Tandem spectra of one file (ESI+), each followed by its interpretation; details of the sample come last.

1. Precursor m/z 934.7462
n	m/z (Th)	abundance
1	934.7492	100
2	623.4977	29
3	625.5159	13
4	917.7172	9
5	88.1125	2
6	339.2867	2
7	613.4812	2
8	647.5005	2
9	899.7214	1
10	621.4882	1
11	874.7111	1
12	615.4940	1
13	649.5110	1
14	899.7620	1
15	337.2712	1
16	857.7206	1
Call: Ion formula probably C59H100NO7+. Retention 572 s.

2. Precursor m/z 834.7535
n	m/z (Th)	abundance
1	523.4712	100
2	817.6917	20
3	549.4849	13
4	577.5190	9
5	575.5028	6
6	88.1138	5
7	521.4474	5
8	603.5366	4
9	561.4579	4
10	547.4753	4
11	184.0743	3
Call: Ion formula probably C52H100NO6+. Retention 574 s.
Fragment ions: 523.4712 = C33H63O4+ | 549.4849 = C35H65O4+ | 575.5028 = C37H67O4+ | 577.5190 = C37H69O4+ | 603.5366 = C39H71O4+

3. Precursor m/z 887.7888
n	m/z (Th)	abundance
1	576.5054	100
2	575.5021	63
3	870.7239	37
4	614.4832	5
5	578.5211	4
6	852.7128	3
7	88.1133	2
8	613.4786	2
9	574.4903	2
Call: Ion formula C56H104NO6+; adduct and structure open. The selected precursor is its M+1 isotope peak. Retention 582 s.

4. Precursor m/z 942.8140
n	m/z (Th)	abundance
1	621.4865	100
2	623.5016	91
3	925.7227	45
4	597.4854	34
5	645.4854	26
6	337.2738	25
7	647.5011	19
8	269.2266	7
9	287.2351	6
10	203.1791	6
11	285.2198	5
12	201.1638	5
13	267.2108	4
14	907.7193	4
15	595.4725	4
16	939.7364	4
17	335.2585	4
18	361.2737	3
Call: Ion formula probably C57H109NNaO7+. This ion alone may not settle the call. Retention 583 s.

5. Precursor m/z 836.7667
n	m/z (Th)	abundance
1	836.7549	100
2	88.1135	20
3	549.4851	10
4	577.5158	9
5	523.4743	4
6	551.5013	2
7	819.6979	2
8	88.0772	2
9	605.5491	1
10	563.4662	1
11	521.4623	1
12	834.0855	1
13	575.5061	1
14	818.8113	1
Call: Ion formula probably C52H102NO6+. This scan alone may not settle the call. Retention 587 s.
Fragment ions: 523.4743 = C33H63O4+ | 549.4851 = C35H65O4+ | 551.5013 = C35H67O4+ | 577.5158 = C37H69O4+ | 605.5491 = C39H73O4+

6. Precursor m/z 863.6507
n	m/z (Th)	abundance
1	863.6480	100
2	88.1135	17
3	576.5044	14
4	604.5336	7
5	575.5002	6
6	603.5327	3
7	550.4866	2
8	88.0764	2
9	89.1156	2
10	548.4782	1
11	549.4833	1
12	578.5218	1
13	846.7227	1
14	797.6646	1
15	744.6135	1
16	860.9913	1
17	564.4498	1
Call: Ion formula C53H92KO6+; adduct and structure open. Class: Glycerolipids. This ion alone may not settle the call. Retention 587 s.
Fragment ions: 549.4833 = C37H66K+ | 550.4866 = C37H67K+• | 576.5044 = C39H69K+• | 603.5327 = C39H71O4+ | 604.5336 = C41H73K+• | 863.6480 = precursor

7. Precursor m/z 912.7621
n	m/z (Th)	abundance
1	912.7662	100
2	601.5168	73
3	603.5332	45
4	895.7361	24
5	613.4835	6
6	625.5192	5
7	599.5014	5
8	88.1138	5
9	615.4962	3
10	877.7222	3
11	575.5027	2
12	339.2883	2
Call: Ion formula probably C57H102NO7+. Retention 587 s.
Fragment ions: 599.5014 = C39H67O4+ | 601.5168 = C39H69O4+ | 603.5332 = C39H71O4+ | 613.4835 = C39H65O5+ | 625.5192 = C41H69O4+ | 895.7361 = C57H99O7+ (loss of NH3) | 912.7662 = precursor

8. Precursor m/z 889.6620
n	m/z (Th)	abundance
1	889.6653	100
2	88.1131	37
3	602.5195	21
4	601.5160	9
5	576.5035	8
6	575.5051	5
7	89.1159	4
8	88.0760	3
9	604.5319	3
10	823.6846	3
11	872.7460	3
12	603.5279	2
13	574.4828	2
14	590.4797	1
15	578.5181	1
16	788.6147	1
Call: Ion formula probably C55H94KO6+. Class: Glycerolipids. This ion alone may not settle the call. Retention 590 s.
Fragment ions: 575.5051 = C37H67O4+ | 576.5035 = C39H69K+• | 602.5195 = C41H71K+• | 603.5279 = C41H72K+ | 823.6846 = C53H91O6+ (loss of C2H3K) | 889.6653 = precursor

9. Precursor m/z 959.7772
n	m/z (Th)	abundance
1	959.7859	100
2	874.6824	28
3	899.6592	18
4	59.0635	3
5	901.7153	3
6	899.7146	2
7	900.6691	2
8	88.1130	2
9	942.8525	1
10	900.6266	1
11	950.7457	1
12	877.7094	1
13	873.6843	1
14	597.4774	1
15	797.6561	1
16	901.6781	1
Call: Ion formula probably C61H103N2O6+. This ion alone may not settle the call. Retention 591 s.
Fragment ions: 88.1130 = C5H14N+ | 874.6824 = C55H90N2O6+• | 899.7146 = C59H95O6+ (loss of C2H8N2) | 959.7859 = precursor

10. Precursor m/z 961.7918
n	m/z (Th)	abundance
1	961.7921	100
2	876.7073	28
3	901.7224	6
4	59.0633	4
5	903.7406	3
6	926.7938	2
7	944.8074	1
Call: Ion formula probably C61H105N2O6+. This ion alone may not settle the call. Retention 600 s.
Fragment ions: 876.7073 = C56H94NO6+ (loss of C5H11N) | 901.7224 = C59H97O6+ (loss of C2H8N2) | 903.7406 = C59H99O6+ (loss of C2H6N2) | 961.7921 = precursor

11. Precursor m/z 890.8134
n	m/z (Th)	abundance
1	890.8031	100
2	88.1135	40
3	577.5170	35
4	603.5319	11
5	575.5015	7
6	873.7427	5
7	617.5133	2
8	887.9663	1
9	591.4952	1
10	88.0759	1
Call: Ion formula C56H108NO6+; adduct and structure open. Class: Glycerolipids. Retention 605 s.
Fragment ions: 575.5015 = C37H67O4+ | 577.5170 = C37H69O4+ | 603.5319 = C39H71O4+

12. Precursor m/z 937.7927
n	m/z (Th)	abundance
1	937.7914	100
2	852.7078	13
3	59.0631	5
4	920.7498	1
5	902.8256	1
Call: Ion formula probably C59H105N2O6+. This ion alone may not settle the call. Retention 606 s.
Fragment ions: 852.7078 = C54H94NO6+ (loss of C5H11N) | 937.7914 = precursor

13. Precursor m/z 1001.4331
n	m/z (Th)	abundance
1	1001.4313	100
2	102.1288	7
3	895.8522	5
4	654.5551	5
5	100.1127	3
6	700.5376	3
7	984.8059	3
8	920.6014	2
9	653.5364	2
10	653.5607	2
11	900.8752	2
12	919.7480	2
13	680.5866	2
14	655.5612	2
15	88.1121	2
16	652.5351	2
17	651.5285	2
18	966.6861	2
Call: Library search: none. Formula: undetermined. Fragments with one fitting formula: 102.1288 C6H16N+, 100.1127 C6H14N+, 88.1121 C5H14N+. Retention 626 s.

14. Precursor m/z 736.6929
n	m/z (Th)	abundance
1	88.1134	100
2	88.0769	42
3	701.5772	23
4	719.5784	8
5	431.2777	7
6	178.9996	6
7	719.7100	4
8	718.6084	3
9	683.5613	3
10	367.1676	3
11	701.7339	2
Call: Ion formula probably C50H90NO2+. This scan alone may not settle the call. Retention 641 s.

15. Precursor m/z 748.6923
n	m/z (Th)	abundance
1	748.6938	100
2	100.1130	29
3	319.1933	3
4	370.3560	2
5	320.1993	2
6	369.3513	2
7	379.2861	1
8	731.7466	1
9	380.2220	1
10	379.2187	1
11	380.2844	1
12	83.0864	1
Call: Ion formula probably C51H90NO2+. Retention 642 s.
Fragment ions: 369.3513 = C27H45+ | 748.6938 = precursor

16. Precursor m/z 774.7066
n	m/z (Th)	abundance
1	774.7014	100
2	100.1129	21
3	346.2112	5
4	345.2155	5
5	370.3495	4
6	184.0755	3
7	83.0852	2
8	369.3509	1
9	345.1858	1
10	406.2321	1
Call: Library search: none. Formula: undetermined. Fragments with one fitting formula: 100.1129 C6H14N+, 83.0852 C6H11+. Retention 645 s.

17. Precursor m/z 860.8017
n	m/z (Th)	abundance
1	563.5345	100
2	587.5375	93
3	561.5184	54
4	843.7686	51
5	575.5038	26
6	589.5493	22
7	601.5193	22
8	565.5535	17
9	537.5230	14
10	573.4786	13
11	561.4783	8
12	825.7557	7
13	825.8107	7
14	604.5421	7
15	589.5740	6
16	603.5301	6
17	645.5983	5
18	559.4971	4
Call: Ion formula C55H106NO5+; adduct and structure open. This scan alone may not settle the call. Retention 646 s.

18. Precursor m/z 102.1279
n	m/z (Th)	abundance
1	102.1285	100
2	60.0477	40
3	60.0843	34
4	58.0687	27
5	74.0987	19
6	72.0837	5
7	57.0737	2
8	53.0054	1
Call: Ion formula probably C6H16N+. Much of the strong signal is not assigned to this ion. Retention 671 s.

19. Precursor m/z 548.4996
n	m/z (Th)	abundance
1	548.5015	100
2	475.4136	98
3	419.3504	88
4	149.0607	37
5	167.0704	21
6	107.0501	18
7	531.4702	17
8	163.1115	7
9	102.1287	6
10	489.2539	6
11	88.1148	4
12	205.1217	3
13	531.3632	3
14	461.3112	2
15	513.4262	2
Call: [M+NH4]+ of C35H62O3; probably Irganox 1076, CCCCCCCCCCCCCCCCCCOC(=O)CCc1cc(C(C)(C)C)c(O)c(C(C)(C)C)c1 or a near isomer. Class: Fatty Acyls. Retention 672 s.
Possible structures for C35H62O3 [M+NH4]+ (probability): 45% Irganox 1076, CCCCCCCCCCCCCCCCCCOC(=O)CCc1cc(C(C)(C)C)c(O)c(C(C)(C)C)c1 | 3% octadecyl 3-(2,3-ditert-butyl-4-hydroxyphenyl)propanoate, CCCCCCCCCCCCCCCCCCOC(=O)CCc1ccc(O)c(C(C)(C)C)c1C(C)(C)C | 52% not listed
Fragment ions: 107.0501 = C7H7O+ | 149.0607 = C9H9O2+ | 163.1115 = C11H15O+ | 167.0704 = C9H11O3+ | 419.3504 = C27H47O3+ (loss of C8H19N) | 475.4136 = C31H55O3+ (loss of C4H11N) | 548.5015 = precursor

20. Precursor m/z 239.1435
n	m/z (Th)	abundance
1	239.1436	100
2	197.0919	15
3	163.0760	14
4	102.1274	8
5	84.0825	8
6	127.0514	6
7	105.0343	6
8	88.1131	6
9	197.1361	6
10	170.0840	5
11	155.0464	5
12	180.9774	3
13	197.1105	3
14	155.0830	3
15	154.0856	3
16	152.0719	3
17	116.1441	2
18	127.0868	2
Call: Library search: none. Formula: undetermined. Fragments with one fitting formula: 116.1441 C7H18N+, 102.1274 C6H16N+, 88.1131 C5H14N+. Retention 674 s.

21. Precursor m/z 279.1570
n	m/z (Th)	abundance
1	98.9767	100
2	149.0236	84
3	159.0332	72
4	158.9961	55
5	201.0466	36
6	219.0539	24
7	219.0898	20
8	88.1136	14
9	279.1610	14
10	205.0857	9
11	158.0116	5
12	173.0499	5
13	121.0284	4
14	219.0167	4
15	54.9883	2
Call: Reads as calcium adduct ion (CaC10H27N2O4+). Retention 674 s.

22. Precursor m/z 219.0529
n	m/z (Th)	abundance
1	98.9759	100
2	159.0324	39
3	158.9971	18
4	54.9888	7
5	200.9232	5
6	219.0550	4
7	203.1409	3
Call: Likely metal adduct ion. Retention 680 s.

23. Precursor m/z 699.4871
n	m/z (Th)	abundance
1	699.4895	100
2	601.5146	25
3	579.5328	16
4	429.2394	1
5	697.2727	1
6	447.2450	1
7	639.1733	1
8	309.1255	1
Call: Ion formula probably C37H73NaO8P+. This scan alone may not settle the call. Retention 687 s.
Fragment ions: 579.5328 = C35H72NaO4+ (loss of C2HO4P) | 601.5146 = C37H70NaO4+ (loss of H3PO4) | 699.4895 = precursor

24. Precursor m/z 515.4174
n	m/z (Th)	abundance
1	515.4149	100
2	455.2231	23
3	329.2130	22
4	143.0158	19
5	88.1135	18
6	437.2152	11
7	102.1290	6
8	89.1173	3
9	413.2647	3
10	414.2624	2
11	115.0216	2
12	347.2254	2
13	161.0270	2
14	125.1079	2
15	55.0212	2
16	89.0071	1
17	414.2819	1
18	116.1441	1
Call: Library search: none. Formula: undetermined. Fragments with one fitting formula: 125.1079 C7H13N2+, 102.1290 C6H16N+. Retention 699 s.

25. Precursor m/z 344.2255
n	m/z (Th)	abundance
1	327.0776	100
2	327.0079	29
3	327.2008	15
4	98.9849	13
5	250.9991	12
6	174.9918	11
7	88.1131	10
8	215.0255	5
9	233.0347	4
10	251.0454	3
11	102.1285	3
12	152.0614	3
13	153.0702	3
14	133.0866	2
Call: Ion formula probably C14H34NO8+. The call may need more than this one scan. Much of the strong signal is not assigned to this ion. Retention 720 s.

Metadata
Source: Homo sapiens
Clinical group: healthy control
Material: plasma
Treatment: rest
Method: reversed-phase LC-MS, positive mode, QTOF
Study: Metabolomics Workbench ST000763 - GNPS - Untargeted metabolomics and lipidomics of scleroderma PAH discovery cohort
